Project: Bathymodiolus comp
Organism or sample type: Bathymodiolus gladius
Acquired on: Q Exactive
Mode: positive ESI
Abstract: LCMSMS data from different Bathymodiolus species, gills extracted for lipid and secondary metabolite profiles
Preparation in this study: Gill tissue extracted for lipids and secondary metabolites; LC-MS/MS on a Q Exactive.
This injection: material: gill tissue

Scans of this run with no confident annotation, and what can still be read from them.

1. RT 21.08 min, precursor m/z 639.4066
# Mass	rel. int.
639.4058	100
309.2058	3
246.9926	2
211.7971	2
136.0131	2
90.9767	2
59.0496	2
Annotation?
Best ion formula, uncertain: C33H60NaO10+. Another ion of the same compound would help confirm this.

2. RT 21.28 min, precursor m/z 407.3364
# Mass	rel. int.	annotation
301.1416	12
258.8776	12
256.8772	7
133.0857	36
129.0524	19
89.0601	100
85.1015	23	C6H13+
71.0861	39	C5H11+
59.0498	13	C3H7O+
57.0706	43	C4H9+
What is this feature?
Ion C22H47O6+, likely [M+H]+ of C22H46O6; structure open. Likely class: Organooxygen compounds.
Chance of each structure for C22H46O6 [M+H]+: Laureth-5, CCCCCCCCCCCCOCCOCCOCCOCCOCCO (30%) | CCCCCCCCC(C)CCOCCOCCOCCOCCOCCO (4%) | none of these (66%)

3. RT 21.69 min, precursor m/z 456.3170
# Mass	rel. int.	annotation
362.7822	6
336.8040	4
175.1331	5	C9H19O3+
131.0703	5	C6H11O3+
129.0523	37
117.0913	20	C6H13O2+
101.0599	5	C5H9O2+
59.0499	100	C3H7O+
57.0705	5	C4H9+
57.0342	6	C3H5O+
Which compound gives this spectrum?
Best ion formula, uncertain: C21H46NO9+. Another ion of the same compound would help confirm this.

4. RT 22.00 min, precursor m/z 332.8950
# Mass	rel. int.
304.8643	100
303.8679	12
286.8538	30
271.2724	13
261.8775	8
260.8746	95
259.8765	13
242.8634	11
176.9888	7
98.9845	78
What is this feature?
Likely inorganic or metal-containing ion.

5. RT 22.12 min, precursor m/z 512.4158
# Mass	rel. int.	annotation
177.1125	14	C8H17O4+
133.0859	47	C6H13O3+
104.1074	11
101.0601	11	C5H9O2+
89.0602	100	C4H9O2+
87.0445	14	C4H7O2+
85.1017	13	C6H13+
71.0862	20	C5H11+
59.0499	18	C3H7O+
57.0707	22	C4H9+
Which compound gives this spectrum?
[M+NH4]+ of C26H54O8; probably Dodecylheptaglycol, CCCCCCCCCCCCOCCOCCOCCOCCOCCOCCOCCO or a near isomer. Likely class: Organooxygen compounds.
Chance of each structure for C26H54O8 [M+NH4]+: Dodecylheptaglycol, CCCCCCCCCCCCOCCOCCOCCOCCOCCOCCOCCO (70%) | none of these (30%)

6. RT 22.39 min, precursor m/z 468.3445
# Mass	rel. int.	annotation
184.0731	12	C5H15NO4P+
133.0858	14
104.1072	100	C5H14NO+
101.0599	19	C5H9O2+
89.0602	30
86.0968	6	C5H12N+
85.1014	6	C6H13+
71.0861	7	C5H11+
59.0499	5	C3H7O+
57.0706	7	C4H9+
Which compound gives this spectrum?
Probably LPC O-15:0, C23H50NO6P, as [M+H]+.

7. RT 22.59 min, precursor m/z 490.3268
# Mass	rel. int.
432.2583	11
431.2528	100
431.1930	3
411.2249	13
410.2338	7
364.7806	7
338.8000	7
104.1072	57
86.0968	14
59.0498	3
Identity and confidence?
Composition C23H50NNaO6P+; not identified further.

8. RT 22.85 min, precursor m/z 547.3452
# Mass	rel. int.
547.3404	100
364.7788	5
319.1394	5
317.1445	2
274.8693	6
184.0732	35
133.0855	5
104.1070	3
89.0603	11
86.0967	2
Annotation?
Fragments with one fitting formula: 104.1070 C5H14NO+, 89.0603 C4H9O2+, 86.0967 C5H12N+. Commonly read as 89.0603 (polyethylene glycol unit), though other structures fit. No formula scored well. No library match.

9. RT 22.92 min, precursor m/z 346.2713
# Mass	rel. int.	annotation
346.2715	96	precursor
311.2581	35
285.2615	37
284.2582	100	C17H34NO2+ (loss of C3H3Na)
237.2213	38	C16H29O+
219.2108	27	C16H27+
135.1169	19	C10H15+
121.1013	18	C9H13+
83.0860	15	C6H11+
81.0704	20	C6H9+
Annotation?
Probably NAE 18:2, C20H37NO2, as [M+Na]+. Another ion of the same compound would help confirm this.

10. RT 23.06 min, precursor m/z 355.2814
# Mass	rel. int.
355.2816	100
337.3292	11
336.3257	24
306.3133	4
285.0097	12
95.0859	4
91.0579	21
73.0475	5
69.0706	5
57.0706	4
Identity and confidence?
Fragments with one fitting formula: 95.0859 C7H11+, 69.0706 C5H9+. No formula scored well. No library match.

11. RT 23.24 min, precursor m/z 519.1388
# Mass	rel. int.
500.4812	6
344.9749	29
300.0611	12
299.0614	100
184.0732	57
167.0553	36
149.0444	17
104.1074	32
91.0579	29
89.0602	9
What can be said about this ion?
Likely siloxane background ion.

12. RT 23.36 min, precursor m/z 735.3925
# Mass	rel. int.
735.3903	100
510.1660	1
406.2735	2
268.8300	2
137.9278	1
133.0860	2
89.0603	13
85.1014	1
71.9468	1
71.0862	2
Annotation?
Fragments with one fitting formula: 133.0860 C6H13O3+, 89.0603 C4H9O2+, 85.1014 C6H13+, 71.0862 C5H11+. Commonly read as 89.0603 (polyethylene glycol unit), though other structures fit. Formula candidates: C37H60NaO13+ (score 0.20, explains 59%). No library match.

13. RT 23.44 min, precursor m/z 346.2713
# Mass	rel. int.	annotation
346.2716	48	precursor
338.7998	5
285.2617	34
284.2582	100	C17H34NO2+ (loss of C3H3Na)
274.8727	7
270.8766	11
266.2475	12
235.0095	2
212.8717	5
71.0861	2
Annotation?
Tentatively the lipid NAE 18:2 (C20H37NO2, [M+Na]+). Another ion of the same compound would help confirm this.

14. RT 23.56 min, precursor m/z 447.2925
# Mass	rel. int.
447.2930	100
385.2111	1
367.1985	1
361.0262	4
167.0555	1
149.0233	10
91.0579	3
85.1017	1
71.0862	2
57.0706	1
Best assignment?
Composition C21H44NaO8+; not identified further. Another ion of the same compound would help confirm this.

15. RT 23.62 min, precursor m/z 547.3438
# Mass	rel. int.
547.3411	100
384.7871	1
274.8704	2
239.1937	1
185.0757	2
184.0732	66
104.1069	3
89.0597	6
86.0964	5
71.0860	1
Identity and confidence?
Fragments with one fitting formula: 89.0597 C4H9O2+, 86.0964 C5H12N+. No formula scored well. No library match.

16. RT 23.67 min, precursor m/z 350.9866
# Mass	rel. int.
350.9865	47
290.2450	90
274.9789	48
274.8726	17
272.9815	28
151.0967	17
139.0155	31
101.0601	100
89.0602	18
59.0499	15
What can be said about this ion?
Fragments with one fitting formula: 101.0601 C5H9O2+, 89.0602 C4H9O2+, 59.0499 C3H7O+. Commonly read as 89.0602 (polyethylene glycol unit), though other structures fit. No formula scored well. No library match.

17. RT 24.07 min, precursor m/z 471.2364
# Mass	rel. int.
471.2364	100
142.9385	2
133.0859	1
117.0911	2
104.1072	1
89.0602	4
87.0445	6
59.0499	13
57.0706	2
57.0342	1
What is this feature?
Fragments with one fitting formula: 133.0859 C6H13O3+, 117.0911 C6H13O2+, 104.1072 C5H14NO+, 89.0602 C4H9O2+, 87.0445 C4H7O2+, 57.0706 C4H9+, 57.0342 C3H5O+. Commonly read as 89.0602 (polyethylene glycol unit), though other structures fit. No formula scored well. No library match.

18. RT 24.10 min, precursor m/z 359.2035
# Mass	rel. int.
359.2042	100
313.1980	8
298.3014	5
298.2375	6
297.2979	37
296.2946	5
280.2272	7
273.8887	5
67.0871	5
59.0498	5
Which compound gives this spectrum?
Best ion formula, uncertain: C16H32NaO7+. This spectrum alone may not be enough to confirm it.

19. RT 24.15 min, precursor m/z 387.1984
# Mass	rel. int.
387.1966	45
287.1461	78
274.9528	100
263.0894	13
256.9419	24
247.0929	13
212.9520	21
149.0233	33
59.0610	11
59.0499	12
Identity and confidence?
Fragments with one fitting formula: 149.0233 C8H5O3+, 59.0610 C2H7N2+. Commonly read as 149.0233 (phthalate), though other structures fit. No formula scored well. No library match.

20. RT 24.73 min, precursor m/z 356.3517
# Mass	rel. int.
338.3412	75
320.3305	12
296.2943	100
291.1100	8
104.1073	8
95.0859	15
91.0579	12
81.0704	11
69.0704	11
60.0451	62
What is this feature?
Ion C22H46NO2+, likely [M+H]+ of C22H45NO2; structure open.

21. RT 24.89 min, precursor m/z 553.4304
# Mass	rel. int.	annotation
505.3322	8
504.8284	13
504.3272	37
445.7113	7
133.0861	52	C6H13O3+
101.0599	11	C5H9O2+
89.0602	100	C4H9O2+
85.1014	9	C6H13+
71.0861	9	C5H11+
59.0498	9	C3H7O+
Best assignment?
Best ion formula, uncertain: C29H61O9+.

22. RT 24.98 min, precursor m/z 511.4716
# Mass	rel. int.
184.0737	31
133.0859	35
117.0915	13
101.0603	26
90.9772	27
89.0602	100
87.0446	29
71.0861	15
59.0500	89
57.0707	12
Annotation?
Fragments with one fitting formula: 133.0859 C6H13O3+, 117.0915 C6H13O2+, 101.0603 C5H9O2+, 89.0602 C4H9O2+, 87.0446 C4H7O2+, 71.0861 C5H11+. Commonly read as 133.0859 (polyethylene glycol unit), 89.0602 (polyethylene glycol unit), though other structures fit. No formula scored well. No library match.

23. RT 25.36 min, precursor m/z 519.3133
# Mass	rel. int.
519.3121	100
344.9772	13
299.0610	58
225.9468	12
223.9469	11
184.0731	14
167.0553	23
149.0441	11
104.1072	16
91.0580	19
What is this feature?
Likely siloxane background ion.

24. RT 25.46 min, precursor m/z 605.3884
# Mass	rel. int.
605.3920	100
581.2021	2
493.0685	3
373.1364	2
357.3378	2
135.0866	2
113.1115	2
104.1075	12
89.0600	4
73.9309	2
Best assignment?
Fragments with one fitting formula: 104.1075 C5H14NO+, 89.0600 C4H9O2+. Commonly read as 104.1075 (choline), 89.0600 (polyethylene glycol unit), though other structures fit. No formula scored well. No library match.

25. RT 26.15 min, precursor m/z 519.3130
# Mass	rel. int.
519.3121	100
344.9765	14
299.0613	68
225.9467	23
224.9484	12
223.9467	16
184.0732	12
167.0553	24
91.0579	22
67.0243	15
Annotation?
Likely siloxane background ion.

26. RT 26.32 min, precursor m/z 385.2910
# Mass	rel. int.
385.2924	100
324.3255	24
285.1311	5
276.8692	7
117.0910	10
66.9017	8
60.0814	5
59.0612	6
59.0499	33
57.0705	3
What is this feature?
Fragments with one fitting formula: 117.0910 C6H13O2+, 60.0814 C3H10N+, 57.0705 C4H9+. No formula scored well. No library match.

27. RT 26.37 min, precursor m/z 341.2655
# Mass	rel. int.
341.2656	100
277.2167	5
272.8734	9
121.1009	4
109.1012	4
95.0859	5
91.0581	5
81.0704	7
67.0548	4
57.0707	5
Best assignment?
Best ion formula, uncertain: C18H38NaO4+.

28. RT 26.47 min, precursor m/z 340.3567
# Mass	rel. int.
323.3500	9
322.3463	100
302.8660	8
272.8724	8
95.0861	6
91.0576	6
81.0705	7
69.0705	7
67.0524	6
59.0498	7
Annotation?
Composition C22H46NO+; not identified further.

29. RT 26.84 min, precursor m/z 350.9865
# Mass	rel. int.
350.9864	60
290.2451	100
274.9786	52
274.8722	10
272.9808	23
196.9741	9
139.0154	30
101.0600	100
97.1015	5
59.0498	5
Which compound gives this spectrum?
Best ion formula, uncertain: C9H18Cl3NaO4P+. What was isolated is the M+2 isotope of that ion.

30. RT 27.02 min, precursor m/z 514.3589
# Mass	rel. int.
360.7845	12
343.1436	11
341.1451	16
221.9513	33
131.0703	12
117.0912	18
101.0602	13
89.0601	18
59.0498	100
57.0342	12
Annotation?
Fragments with one fitting formula: 131.0703 C6H11O3+, 117.0912 C6H13O2+, 101.0602 C5H9O2+, 89.0601 C4H9O2+, 59.0498 C3H7O+, 57.0342 C3H5O+. Commonly read as 89.0601 (polyethylene glycol unit), though other structures fit. No formula scored well. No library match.

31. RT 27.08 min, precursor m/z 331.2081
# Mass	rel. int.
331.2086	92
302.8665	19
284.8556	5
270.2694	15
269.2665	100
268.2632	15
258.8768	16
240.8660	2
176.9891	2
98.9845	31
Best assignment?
Best ion formula, uncertain: C15H32NaO6+. Another ion of the same compound would help confirm this. Some main peaks are unassigned, so the spectrum may be mixed.

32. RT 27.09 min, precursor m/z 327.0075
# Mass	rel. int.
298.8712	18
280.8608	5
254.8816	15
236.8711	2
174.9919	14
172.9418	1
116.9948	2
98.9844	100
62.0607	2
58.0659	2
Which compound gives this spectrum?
Best ion formula, uncertain: C9H19Cl3O4P+. Likely class: Organic phosphoric acids and derivatives.
Chance of each structure for C9H18Cl3O4P [M+H]+: Tris(1-chloro-2-propyl)phosphate, CC(CCl)OP(=O)(OC(C)CCl)OC(C)CCl (22%) | none of these (78%)

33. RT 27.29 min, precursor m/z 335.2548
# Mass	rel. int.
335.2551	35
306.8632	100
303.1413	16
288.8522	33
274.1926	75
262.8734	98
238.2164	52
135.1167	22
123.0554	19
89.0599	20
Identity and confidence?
Fragments with one fitting formula: 135.1167 C10H15+, 123.0554 C6H7N2O+, 89.0599 C4H9O2+. Commonly read as 89.0599 (polyethylene glycol unit), though other structures fit. No formula scored well. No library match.

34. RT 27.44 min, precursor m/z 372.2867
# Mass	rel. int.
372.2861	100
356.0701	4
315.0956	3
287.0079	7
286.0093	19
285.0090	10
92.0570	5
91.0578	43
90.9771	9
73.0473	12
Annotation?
Composition C22H39NNaO2+; not identified further. Another ion of the same compound would help confirm this.
